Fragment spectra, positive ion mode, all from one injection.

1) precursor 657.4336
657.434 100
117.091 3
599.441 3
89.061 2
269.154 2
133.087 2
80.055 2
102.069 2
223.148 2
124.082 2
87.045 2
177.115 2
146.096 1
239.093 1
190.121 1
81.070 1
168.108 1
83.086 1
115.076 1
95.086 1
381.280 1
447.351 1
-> [M+Na]+ of C37H62O8; a weak lead is COc1cc(C=CC(=O)OCCCCCCCCCCCCCCCCCCCCCCCC(=O)OCC(O)CO)ccc1O or something close to it. Class: Cinnamic acids and derivatives. This ion alone may not settle the call. Confidence 0.50. RT 6.1 min.
Peak formulas, by exact mass: 657.434 C37H62NaO8+ (precursor); 381.280 C26H37O2+; 269.154 C18H21O2+; 239.093 C12H15O5+; 223.148 C17H19+; 117.091 C6H13O2+; 115.076 C6H11O2+; 95.086 C7H11+; 87.045 C4H7O2+; 83.086 C6H11+; 81.070 C6H9+

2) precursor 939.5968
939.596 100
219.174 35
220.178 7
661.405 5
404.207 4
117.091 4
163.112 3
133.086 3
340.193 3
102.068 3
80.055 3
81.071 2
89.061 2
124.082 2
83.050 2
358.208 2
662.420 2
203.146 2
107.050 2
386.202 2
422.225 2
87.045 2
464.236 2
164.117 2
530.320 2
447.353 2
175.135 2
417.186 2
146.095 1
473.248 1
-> Likely formula C56H84O10 ([M+Na]+, ion C56H84NaO10+). Confidence 0.75. RT 6.0 min.
Peak formulas, by exact mass: 939.596 C56H84NaO10+ (precursor); 661.405 C39H58NaO7+; 404.207 C19H32O9+•; 219.174 C15H23O+; 163.112 C11H15O+; 117.091 C6H13O2+; 87.045 C4H7O2+; 83.050 C5H7O+; 81.071 C6H9+
Possible structures for C56H84O10 [M+Na]+ (probability): 0.50 CC(C)(C)c1cc(CCC(=O)OCC(CO)(COC(=O)CCc2cc(C(C)(C)C)c(O)c(C(C)(C)C)c2)COC(=O)CCc2cc(C(C)(C)C)c(O)c(C(C)(C)C)c2)cc(C(C)(C)C)c1O; 0.50 something else

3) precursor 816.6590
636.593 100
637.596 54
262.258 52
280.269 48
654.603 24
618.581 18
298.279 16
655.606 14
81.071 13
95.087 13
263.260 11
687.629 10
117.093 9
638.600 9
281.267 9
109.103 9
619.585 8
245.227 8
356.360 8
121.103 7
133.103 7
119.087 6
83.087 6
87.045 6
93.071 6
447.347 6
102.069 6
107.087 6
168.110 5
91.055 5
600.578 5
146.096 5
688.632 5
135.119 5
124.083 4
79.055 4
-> Likely formula C46H89NO10 ([M+H]+, ion C46H90NO10+). Confidence 0.84. RT 6.1 min.
Peak formulas, by exact mass: 687.629 C45H83O4+; 655.606 C44H79O3+; 654.603 C40H80NO5+; 637.596 C44H77O2+; 636.593 C40H78NO4+; 618.581 C40H76NO3+; 447.347 C28H47O4+; 245.227 C18H29+; 146.096 C10H12N+; 83.087 C6H11+; 81.071 C6H9+

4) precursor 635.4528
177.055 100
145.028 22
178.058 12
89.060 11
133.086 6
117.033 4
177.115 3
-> [M+H]+ of C37H62O8; a weak lead is COc1cc(C=CC(=O)OCCCCCCCCCCCCCCCCCCCCCCCC(=O)OCC(O)CO)ccc1O or something close to it. Class: Cinnamic acids and derivatives. Confidence 0.52. RT 6.1 min.
Peak formulas, by exact mass: 177.055 C10H9O3+; 145.028 C9H5O2+
Possible structures for C37H62O8 [M+H]+ (probability): 0.24 COc1cc(C=CC(=O)OCCCCCCCCCCCCCCCCCCCCCCCC(=O)OCC(O)CO)ccc1O; 0.03 COc1cc(C=CC(=O)OCC(O)COC(=O)CCCCCCCCCCCCCCCCCCCCCCCO)ccc1O (in silico); 0.73 something else

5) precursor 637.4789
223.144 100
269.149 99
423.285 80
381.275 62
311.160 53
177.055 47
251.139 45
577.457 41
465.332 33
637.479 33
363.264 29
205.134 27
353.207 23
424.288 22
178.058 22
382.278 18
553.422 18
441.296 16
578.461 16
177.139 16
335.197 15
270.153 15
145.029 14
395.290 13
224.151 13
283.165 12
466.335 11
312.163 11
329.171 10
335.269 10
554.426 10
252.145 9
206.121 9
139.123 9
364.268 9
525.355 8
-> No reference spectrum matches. Formula candidates: C36H65N2O7+ (score 0.34, explains 93%). Neutral losses: C2H4O2 to 577.457. Low-mass fragments fit 139.123 C8H15N2+. RT 6.1 min.

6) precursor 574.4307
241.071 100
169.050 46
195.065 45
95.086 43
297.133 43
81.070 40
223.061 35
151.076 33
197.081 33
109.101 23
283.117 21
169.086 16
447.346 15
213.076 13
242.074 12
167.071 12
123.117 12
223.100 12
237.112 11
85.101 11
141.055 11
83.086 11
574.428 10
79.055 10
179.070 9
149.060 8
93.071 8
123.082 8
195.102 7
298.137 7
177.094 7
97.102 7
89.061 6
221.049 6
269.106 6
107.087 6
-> Likely formula C31H56O8 ([M+NH4]+, ion C31H60NO8+). Confidence 0.87. RT 6.0 min.
Peak formulas, by exact mass: 574.428 C31H60NO8+ (precursor); 447.346 C28H47O4+; 297.133 C15H21O6+; 283.117 C14H19O6+; 241.071 C11H13O6+; 237.112 C13H17O4+; 223.100 C15H13NO+•; 223.061 C11H11O5+; 213.076 C10H13O5+; 197.081 C10H13O4+; 195.102 C11H15O3+; 195.065 C10H11O4+; 179.070 C10H11O3+; 169.086 C9H13O3+; 169.050 C8H9O4+; 167.071 C9H11O3+; 151.076 C9H11O2+; 149.060 C9H9O2+; 141.055 C7H9O3+; 123.117 C9H15+; 109.101 C8H13+; 95.086 C7H11+; 93.071 C7H9+; 85.101 C6H13+; 83.086 C6H11+; 81.070 C6H9+; 79.055 C6H7+

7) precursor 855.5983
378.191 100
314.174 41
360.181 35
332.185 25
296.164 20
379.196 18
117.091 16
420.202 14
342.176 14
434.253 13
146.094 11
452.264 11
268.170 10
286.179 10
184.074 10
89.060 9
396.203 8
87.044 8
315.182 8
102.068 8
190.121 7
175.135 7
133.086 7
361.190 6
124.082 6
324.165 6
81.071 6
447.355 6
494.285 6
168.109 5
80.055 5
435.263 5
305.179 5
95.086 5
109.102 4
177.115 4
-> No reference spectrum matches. Formula: undetermined. Low-mass fragments fit 89.060 C4H9O2+, 87.044 C4H7O2+, 81.071 C6H9+. RT 6.1 min.

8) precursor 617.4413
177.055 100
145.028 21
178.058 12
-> [M+H]+ of C37H60O7; a weak lead is COc1cc(C=CC(=O)OCC2COC(=O)CCCCCCCCCCCCCCCCCCCCCCCO2)ccc1O or something close to it. Confidence 0.51. RT 6.1 min.
Peak formulas, by exact mass: 177.055 C10H9O3+; 145.028 C9H5O2+
Possible structures (probability): 0.32 COc1cc(C=CC(=O)OCC2COC(=O)CCCCCCCCCCCCCCCCCCCCCCCO2)ccc1O as [M+H]+; 0.09 COc1cc(C=CC(=O)OCCCCCCCCCCCCCCCCCCCCCCCC(=O)OCC(O)CO)ccc1O as [M+H-H2O]+; 0.59 something else

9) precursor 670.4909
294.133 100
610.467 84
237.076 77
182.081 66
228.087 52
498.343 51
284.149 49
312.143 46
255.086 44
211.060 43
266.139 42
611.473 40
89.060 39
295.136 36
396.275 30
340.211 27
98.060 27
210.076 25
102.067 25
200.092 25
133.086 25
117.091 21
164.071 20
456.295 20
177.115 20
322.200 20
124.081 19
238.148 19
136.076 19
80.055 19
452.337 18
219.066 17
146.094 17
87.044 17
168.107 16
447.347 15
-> Ion formula probably C37H68NO9+. This ion alone may not settle the call. Confidence 0.60. RT 6.1 min.
Peak formulas, by exact mass: 610.467 C35H64NO7+; 498.343 C27H48NO7+; 456.295 C24H42NO7+; 452.337 C26H46NO5+; 447.347 C28H47O4+; 396.275 C22H38NO5+; 340.211 C18H30NO5+; 322.200 C18H28NO4+; 312.143 C15H22NO6+; 294.133 C15H20NO5+; 284.149 C14H22NO5+; 266.139 C14H20NO4+; 255.086 C12H15O6+; 237.076 C12H13O5+; 228.087 C10H14NO5+; 219.066 C12H11O4+; 211.060 C10H11O5+; 210.076 C10H12NO4+; 200.092 C9H14NO4+; 182.081 C9H12NO3+; 164.071 C9H10NO2+; 136.076 C8H10NO+; 117.091 C6H13O2+; 98.060 C5H8NO+; 87.044 C4H7O2+

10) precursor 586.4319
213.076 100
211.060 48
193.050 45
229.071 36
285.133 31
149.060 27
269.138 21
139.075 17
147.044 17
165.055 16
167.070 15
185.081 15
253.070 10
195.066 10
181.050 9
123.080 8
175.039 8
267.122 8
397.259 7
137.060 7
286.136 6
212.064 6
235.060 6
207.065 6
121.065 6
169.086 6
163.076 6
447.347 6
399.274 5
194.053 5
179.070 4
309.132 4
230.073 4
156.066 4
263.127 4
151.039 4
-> Ion formula probably C32H60NO8+. Confidence 0.59. RT 6.1 min.
Peak formulas, by exact mass: 399.274 C22H39O6+; 397.259 C22H37O6+; 309.132 C16H21O6+; 285.133 C14H21O6+; 269.138 C14H21O5+; 267.122 C14H19O5+; 253.070 C12H13O6+; 235.060 C12H11O5+; 229.071 C10H13O6+; 213.076 C10H13O5+; 211.060 C10H11O5+; 207.065 C11H11O4+; 195.066 C10H11O4+; 193.050 C10H9O4+; 185.081 C9H13O4+; 181.050 C9H9O4+; 179.070 C10H11O3+; 175.039 C10H7O3+; 169.086 C9H13O3+; 167.070 C9H11O3+; 165.055 C9H9O3+; 163.076 C10H11O2+; 149.060 C9H9O2+; 147.044 C9H7O2+; 139.075 C8H11O2+; 137.060 C8H9O2+; 123.080 C8H11O+; 121.065 C8H9O+

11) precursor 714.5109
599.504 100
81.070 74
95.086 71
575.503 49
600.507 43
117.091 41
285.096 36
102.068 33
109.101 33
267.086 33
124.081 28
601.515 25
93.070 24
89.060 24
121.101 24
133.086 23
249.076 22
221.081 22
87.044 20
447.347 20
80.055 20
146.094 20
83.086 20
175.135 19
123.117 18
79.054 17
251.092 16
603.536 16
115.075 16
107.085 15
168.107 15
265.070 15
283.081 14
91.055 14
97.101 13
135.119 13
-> Ion formula probably C39H73NO8P+. Confidence 0.83. RT 6.1 min.
Peak formulas, by exact mass: 575.503 C37H67O4+; 447.347 C28H47O4+; 251.092 C13H15O5+; 249.076 C13H13O5+; 221.081 C12H13O4+; 175.135 C12H17N+•; 123.117 C9H15+; 121.101 C9H13+; 117.091 C6H13O2+; 115.075 C6H11O2+; 109.101 C8H13+; 107.085 C8H11+; 97.101 C7H13+; 95.086 C7H11+; 93.070 C7H9+; 91.055 C7H7+; 87.044 C4H7O2+; 83.086 C6H11+; 81.070 C6H9+; 79.054 C6H7+

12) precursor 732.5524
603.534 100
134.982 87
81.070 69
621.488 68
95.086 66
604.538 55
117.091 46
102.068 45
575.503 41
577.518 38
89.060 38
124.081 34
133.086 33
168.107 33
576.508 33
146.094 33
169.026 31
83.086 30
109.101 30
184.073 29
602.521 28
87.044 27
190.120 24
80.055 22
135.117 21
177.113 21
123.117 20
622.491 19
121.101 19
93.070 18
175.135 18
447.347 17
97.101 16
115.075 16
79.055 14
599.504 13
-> Likely formula C40H78NO8P ([M+H]+, ion C40H79NO8P+). Confidence 0.71. RT 6.1 min.
Peak formulas, by exact mass: 621.488 C34H70O7P+; 603.534 C39H71O4+; 599.504 C39H67O4+; 577.518 C37H69O4+; 576.508 C37H68O4+•; 575.503 C37H67O4+; 184.073 C5H15NO4P+; 175.135 C12H17N+•; 169.026 C4H10O5P+; 135.117 C10H15+; 123.117 C9H15+; 121.101 C9H13+; 117.091 C6H13O2+; 115.075 C6H11O2+; 109.101 C8H13+; 97.101 C7H13+; 95.086 C7H11+; 93.070 C7H9+; 87.044 C4H7O2+; 83.086 C6H11+; 81.070 C6H9+; 79.055 C6H7+
Possible structures for C40H75O8P [M+NH4]+ (probability): 0.10 CCCCCC=CCC=CCCCCCCCC(=O)OC(COC(=O)CCCCCCCCCCCCCCC)COP(=O)(O)OCCC; 0.04 CCCCCC=CCC=CCCCCCCCCCC(=O)OC(COC(=O)CCCCCCCCCCCCCCC)COP(=O)(O)OC; 0.04 CCCCCCCCC=CCCCCCCCC(=O)OCC(COP(=O)(O)OC)OC(=O)CCCCCCCC=CCCCCCCCC; 0.82 something else

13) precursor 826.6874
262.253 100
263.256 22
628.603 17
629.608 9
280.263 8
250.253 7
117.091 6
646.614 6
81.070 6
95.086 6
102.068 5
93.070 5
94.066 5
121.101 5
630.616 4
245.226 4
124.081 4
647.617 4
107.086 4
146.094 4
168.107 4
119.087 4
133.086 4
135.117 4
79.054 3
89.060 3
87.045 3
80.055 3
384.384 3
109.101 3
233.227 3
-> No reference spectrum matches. Formula: undetermined. Low-mass fragments fit 95.086 C7H11+, 93.070 C7H9+, 81.070 C6H9+. RT 6.1 min.

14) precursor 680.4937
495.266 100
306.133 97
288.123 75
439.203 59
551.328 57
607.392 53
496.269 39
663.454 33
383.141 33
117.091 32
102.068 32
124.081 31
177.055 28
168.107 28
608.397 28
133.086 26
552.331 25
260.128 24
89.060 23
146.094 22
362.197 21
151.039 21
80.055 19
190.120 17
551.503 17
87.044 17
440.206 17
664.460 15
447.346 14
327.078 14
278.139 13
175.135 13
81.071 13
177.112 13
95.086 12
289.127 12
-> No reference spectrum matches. Formula: undetermined. Low-mass fragments fit 95.086 C7H11+, 89.060 C4H9O2+, 87.044 C4H7O2+, 81.071 C6H9+. RT 6.1 min.

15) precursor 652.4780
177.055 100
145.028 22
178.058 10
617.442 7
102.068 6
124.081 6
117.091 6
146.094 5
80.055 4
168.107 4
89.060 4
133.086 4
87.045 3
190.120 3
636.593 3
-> [M+NH4]+ of C37H62O8; a weak lead is COc1cc(C=CC(=O)OCCCCCCCCCCCCCCCCCCCCCCCC(=O)OCC(O)CO)ccc1O or something close to it. Class: Cinnamic acids and derivatives. Confidence 0.51. RT 6.1 min.
Peak formulas, by exact mass: 617.442 C37H61O7+; 177.055 C10H9O3+; 145.028 C9H5O2+; 117.091 C6H13O2+
Possible structures for C37H62O8 [M+NH4]+ (probability): 0.30 COc1cc(C=CC(=O)OCCCCCCCCCCCCCCCCCCCCCCCC(=O)OCC(O)CO)ccc1O; 0.09 COc1cc(C=CC(=O)OCC(O)COC(=O)CCCCCCCCCCCCCCCCCCCCCCCO)ccc1O (in silico); 0.61 something else

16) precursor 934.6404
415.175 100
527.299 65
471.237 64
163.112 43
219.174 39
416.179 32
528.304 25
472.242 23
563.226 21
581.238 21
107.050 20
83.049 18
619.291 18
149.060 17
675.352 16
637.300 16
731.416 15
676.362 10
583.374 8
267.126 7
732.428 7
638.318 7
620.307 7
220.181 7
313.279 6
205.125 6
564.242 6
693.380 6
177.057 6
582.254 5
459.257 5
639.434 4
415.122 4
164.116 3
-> Likely CC(C)(C)c1cc(CCC(=O)OCC(CO)(COC(=O)CCc2cc(C(C)(C)C)c(O)c(C(C)(C)C)c2)COC(=O)CCc2cc(C(C)(C)C)c(O)c(C(C)(C)C)c2)cc(C(C)(C)C)c1O (C56H84O10, [M+NH4]+). Confidence 0.74. RT 6.1 min.
Peak formulas, by exact mass: 637.300 C36H45O10+; 581.238 C32H37O10+; 527.299 C31H43O7+; 471.237 C27H35O7+; 459.257 C23H39O9+; 415.175 C23H27O7+; 219.174 C15H23O+ from *Cc1cc(C(C)(C)C)c(O)c(C(C)(C)C)c1; 163.112 C11H15O+; 149.060 C9H9O2+; 83.049 C5H7O+
Possible structures for C56H84O10 [M+NH4]+ (probability): 0.74 CC(C)(C)c1cc(CCC(=O)OCC(CO)(COC(=O)CCc2cc(C(C)(C)C)c(O)c(C(C)(C)C)c2)COC(=O)CCc2cc(C(C)(C)C)c(O)c(C(C)(C)C)c2)cc(C(C)(C)C)c1O; 0.26 something else

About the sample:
Organism: Zea mays
Mass spectrometer: Q-Exactive
Preparation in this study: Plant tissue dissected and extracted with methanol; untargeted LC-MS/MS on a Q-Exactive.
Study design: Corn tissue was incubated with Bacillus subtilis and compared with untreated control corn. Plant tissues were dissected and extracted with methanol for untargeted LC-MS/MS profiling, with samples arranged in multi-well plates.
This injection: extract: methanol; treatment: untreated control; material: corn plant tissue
Study: Corn-Bacillus Interaction V
Accession: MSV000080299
